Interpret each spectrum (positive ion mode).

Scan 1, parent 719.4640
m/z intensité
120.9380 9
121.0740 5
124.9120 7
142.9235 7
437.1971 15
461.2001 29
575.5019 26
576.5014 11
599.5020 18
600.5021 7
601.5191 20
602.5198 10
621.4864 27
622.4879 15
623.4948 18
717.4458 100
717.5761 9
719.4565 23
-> Tentative composition C39H69NaO8P+. Eluted at 477 s.

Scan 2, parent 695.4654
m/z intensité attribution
95.0548 6
109.0742 10
120.9389 32
122.0695 7
149.1075 7
239.2195 6
263.2225 8 C14H31O4+
282.2658 8
433.2254 7
439.2206 6 C21H37NaO6P+
575.5031 89 C35H68NaO4+
576.5043 38
577.5085 9
597.4855 100 C37H66NaO4+
598.4904 40
599.4944 12
682.6281 6
695.4667 57 precursor
-> Likely the lipid PA 34:2 (C37H69O8P, [M+Na]+). Confidence 0.89. Eluted at 454 s.

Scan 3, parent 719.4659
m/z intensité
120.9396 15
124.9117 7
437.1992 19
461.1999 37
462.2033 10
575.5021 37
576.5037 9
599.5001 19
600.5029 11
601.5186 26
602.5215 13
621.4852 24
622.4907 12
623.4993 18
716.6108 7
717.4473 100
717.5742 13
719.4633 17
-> Tentative composition C39H69NaO8P+. Eluted at 479 s.

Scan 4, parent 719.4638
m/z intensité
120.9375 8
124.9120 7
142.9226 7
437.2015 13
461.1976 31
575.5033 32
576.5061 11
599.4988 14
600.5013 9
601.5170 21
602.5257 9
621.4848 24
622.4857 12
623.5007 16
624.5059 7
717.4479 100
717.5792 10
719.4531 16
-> Tentative composition C39H69NaO8P+. Eluted at 482 s.

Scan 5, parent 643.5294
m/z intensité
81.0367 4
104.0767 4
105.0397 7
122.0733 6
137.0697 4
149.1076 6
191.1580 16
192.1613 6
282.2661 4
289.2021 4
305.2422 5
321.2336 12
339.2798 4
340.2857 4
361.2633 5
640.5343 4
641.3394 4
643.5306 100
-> Small ions: 149.1076 C9H13N2+. Eluted at 452 s.

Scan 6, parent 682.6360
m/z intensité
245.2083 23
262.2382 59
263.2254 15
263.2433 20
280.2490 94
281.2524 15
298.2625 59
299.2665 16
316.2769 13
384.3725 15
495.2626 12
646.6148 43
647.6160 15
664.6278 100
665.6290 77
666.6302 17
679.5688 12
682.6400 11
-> Tentative composition C42H84NO5+. Eluted at 476 s.

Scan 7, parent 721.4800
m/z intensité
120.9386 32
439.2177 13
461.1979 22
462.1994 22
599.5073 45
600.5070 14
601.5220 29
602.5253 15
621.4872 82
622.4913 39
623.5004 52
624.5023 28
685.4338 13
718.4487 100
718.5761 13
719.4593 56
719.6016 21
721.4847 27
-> Tentative composition C39H71NaO8P+. Eluted at 484 s.

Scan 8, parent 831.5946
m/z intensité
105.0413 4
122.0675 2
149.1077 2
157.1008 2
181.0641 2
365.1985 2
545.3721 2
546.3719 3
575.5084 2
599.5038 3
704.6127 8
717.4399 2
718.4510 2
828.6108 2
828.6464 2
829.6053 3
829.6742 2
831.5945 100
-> Small ions: 157.1008 C12H13+, 149.1077 C9H13N2+. Eluted at 477 s.

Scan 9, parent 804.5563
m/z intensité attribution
86.0652 9
95.0563 4
132.0754 6
146.9576 85
465.2296 6
575.5052 7 C37H67O4+
599.5029 25
600.5004 10 C38H66NO4+
601.5144 6 C37H70NaO4+
621.4868 88
622.4893 45
623.4930 9
717.4444 5 C39H67NaO8P+
745.4803 69 C41H71NaO8P+
746.4854 32
747.4847 8
801.5827 5
804.5544 100 precursor
-> Tentative composition C44H80NNaO8P+. This ion alone may not settle the call. Confidence 0.71. Eluted at 470 s.

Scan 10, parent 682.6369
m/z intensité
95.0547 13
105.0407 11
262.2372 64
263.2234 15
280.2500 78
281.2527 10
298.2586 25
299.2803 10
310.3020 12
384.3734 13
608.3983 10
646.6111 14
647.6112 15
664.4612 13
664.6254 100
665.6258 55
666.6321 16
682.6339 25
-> Lipid Cer 42:1;O4 (C42H83NO5, [M+H]+); chains and positions are not fixed. Eluted at 473 s.

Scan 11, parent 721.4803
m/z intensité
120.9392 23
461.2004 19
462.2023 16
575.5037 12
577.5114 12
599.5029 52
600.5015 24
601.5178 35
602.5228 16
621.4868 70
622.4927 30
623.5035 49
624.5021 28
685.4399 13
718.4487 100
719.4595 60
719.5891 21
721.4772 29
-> Tentative composition C39H71NaO8P+. Eluted at 469 s.

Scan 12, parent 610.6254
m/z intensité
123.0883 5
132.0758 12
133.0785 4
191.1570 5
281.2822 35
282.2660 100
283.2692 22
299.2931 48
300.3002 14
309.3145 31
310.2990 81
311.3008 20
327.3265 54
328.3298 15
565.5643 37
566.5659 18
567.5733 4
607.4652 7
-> Mass differences fit C2H7N to 565.5643. Formula candidates: C38H80N3O2+ 0.49. Eluted at 440 s.

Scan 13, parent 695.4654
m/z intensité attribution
95.0539 9
109.0727 6
120.9390 23
122.0703 6
239.2191 6
282.2648 9
321.2285 5
433.2283 9
575.5020 81 C35H68NaO4+
576.5081 37
577.5097 18
593.3378 5
597.4847 100 C37H66NaO4+
598.4900 46
599.4988 16 C37H68NaO4+
649.4026 5
682.6341 7
695.4636 51 precursor
-> Likely the lipid PA 34:2 (C37H69O8P, [M+Na]+). Confidence 0.89. Eluted at 450 s.

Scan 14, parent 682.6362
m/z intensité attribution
105.0416 11
245.2083 15
262.2382 52 C14H32NO3+
263.2376 20 C18H31O+
280.2495 64
281.2585 16
282.2624 11
298.2600 41
299.2670 9
310.2955 9
384.3736 18
622.0302 9
646.6126 21 C42H80NO3+
647.6107 10
664.6237 100 C42H82NO4+
665.6281 57
666.6328 17
682.6398 12 precursor
-> Likely the lipid Cer 42:1;O4 (C42H83NO5, [M+H]+). Confidence 0.75. Eluted at 478 s.

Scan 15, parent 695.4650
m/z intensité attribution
81.0383 7
95.0555 6
119.0584 7
120.9386 26
239.2194 5
263.2221 8 C14H31O4+
282.2656 7
337.2638 5
439.2245 7
575.5029 87 C35H68NaO4+
576.5049 40
577.5101 16
597.4844 100 C37H66NaO4+
598.4870 51
599.5043 16
600.5040 6
601.5233 7
695.4648 43 precursor
-> Likely the lipid PA 34:2 (C37H69O8P, [M+Na]+). Confidence 0.89. Eluted at 455 s.

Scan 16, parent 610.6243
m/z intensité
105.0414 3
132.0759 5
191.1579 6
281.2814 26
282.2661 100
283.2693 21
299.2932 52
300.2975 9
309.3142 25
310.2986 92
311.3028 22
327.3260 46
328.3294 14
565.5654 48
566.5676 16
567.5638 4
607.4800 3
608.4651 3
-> Mass differences fit C2H7N to 565.5654. Formula candidates: C38H80N3O2+ 0.30. Eluted at 442 s.

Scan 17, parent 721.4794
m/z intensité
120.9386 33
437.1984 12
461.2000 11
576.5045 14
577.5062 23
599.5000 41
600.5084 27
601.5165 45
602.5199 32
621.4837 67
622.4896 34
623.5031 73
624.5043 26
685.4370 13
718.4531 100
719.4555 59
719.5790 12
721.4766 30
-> Tentative composition C39H71NaO8P+. Eluted at 463 s.

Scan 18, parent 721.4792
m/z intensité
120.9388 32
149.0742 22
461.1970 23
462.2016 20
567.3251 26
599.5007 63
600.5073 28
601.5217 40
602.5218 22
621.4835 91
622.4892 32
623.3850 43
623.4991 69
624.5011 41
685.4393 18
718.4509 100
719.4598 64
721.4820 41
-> Tentative composition C39H71NaO8P+. Eluted at 480 s.

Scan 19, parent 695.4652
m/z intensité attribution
95.0548 7
109.0719 7
120.9397 27
239.2225 7
263.2257 8
264.2524 7
282.2648 15
433.2253 8
575.5016 82 C35H68NaO4+
576.5073 31
577.5121 9
597.4849 100 C37H66NaO4+
598.4889 50
599.5037 18 C37H68NaO4+
600.4991 6
682.6411 7
693.5414 7
695.4658 50 precursor
-> Likely the lipid PA 34:2 (C37H69O8P, [M+Na]+). Confidence 0.89. Eluted at 452 s.

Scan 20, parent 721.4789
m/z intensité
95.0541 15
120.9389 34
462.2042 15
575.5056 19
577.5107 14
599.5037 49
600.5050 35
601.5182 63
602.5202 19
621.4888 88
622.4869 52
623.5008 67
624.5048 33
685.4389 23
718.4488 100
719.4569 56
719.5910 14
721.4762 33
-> Tentative composition C39H71NaO8P+. Eluted at 472 s.

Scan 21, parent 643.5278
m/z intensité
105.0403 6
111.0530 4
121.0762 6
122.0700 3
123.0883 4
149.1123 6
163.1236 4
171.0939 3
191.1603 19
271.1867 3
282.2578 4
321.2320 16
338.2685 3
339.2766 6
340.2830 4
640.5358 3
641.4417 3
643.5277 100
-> Small ions: 121.0762 C7H9N2+. Eluted at 457 s.

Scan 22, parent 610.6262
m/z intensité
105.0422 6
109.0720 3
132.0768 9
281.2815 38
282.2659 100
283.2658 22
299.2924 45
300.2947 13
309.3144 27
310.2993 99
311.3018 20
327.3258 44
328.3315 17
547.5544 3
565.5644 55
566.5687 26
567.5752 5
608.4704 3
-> Formula candidates: C38H80N3O2+ 0.53. Top candidate: [M+H]+ of C38H79N3O2. If C38H80N3O2+: fragments: 565.5644 C36H73N2O2+, 327.3258 C21H43O2+, 309.3144 C21H41O+, 132.0768 C4H10N3O2+. Eluted at 441 s.

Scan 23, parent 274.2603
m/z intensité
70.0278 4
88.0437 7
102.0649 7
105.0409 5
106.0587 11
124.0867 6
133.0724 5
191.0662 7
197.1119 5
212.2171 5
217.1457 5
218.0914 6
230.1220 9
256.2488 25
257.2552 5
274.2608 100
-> Mass differences fit H2O to 256.2488. Eluted at 460 s.

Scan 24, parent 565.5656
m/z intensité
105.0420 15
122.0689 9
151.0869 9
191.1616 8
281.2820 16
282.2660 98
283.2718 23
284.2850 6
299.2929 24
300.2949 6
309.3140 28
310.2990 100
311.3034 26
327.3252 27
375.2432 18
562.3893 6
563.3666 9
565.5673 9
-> Small ions: 151.0869 C8H11N2O+. Formula candidates: C36H73N2O2+ 0.10. Eluted at 448 s.

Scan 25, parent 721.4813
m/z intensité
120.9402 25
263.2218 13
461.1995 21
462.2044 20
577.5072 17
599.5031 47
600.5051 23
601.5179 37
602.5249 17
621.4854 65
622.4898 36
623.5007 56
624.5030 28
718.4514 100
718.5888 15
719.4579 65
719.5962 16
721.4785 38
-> Tentative composition C39H71NaO8P+. Eluted at 471 s.

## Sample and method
Organism or sample type: Clitocybe nebularis
MS platform: impact HD
Material: mushroom fruiting body tissue
Setting: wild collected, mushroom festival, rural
Extract: methanol
Data set: Mount Pisgah Mushrooms 2019 Samples
